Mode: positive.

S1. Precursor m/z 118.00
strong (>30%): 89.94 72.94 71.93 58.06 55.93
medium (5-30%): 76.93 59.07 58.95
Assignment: Reads as inorganic or metal-containing ion. This scan alone may not settle the call. Retention 8.3 min.

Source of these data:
Acquired on: ABI Sciex 5600 TripleTOF
Run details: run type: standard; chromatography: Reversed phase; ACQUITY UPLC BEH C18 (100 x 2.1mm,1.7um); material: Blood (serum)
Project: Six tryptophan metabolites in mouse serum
